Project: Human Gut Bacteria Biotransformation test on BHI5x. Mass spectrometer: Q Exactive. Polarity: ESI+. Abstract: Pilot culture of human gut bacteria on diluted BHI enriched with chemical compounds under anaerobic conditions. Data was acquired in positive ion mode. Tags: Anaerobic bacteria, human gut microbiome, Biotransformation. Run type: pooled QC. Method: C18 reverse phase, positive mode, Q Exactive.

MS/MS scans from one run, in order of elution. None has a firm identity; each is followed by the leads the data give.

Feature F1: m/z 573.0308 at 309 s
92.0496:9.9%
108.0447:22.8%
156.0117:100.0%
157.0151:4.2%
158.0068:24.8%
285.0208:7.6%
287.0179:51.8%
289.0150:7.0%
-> The ion at 287.0179 would be the monomer if this is a proton-bound dimer. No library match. No formula scored well.

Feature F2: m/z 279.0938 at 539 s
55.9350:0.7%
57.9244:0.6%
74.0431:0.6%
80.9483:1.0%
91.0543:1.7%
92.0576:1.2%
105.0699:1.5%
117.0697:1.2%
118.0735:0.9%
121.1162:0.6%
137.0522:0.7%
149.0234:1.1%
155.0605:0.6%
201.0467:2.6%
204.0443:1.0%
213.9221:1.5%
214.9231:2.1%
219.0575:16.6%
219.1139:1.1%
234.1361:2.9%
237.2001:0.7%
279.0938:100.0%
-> Best ion formula, uncertain: C18H16OP+. This spectrum alone may not be enough to confirm it.

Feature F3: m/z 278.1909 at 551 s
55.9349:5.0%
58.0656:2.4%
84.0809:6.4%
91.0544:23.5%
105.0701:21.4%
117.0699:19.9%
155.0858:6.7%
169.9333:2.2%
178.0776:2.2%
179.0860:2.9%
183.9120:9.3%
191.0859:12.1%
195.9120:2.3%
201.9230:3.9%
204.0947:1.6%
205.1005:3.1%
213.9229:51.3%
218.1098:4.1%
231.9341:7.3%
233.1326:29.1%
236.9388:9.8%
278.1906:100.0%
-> The ion is C20H24N+.
Peaks:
  278.1906 C20H24N+ (precursor)
  233.1326 C18H17+ (loss of C2H7N)
  205.1005 C16H13+ (loss of C4H11N)
  191.0859 C15H11+ (loss of C5H13N)
  179.0860 C14H11+ (loss of C6H13N)
  155.0858 C12H11+
  117.0699 C9H9+
  105.0701 C8H9+
  91.0544 C7H7+
  84.0809 C5H10N+
  58.0656 C3H8N+

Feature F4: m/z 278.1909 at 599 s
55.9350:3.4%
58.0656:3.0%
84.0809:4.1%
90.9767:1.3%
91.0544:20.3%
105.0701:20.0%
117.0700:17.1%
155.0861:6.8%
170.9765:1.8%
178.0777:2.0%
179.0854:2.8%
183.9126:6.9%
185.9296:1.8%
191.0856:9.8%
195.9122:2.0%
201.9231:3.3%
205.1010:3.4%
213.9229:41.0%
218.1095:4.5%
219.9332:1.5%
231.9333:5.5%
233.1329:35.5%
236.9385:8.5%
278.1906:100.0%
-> The ion is C20H24N+.
Peaks:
  278.1906 C20H24N+ (precursor)
  233.1329 C18H17+ (loss of C2H7N)
  218.1095 C17H14+•
  205.1010 C16H13+ (loss of C4H11N)
  191.0856 C15H11+ (loss of C5H13N)
  179.0854 C14H11+ (loss of C6H13N)
  155.0861 C12H11+
  117.0700 C9H9+
  105.0701 C8H9+
  91.0544 C7H7+
  84.0809 C5H10N+
  58.0656 C3H8N+

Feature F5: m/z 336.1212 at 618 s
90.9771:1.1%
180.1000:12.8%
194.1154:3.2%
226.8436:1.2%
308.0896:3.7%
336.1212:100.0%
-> Best ion formula, uncertain: C18H19NNaO4+.
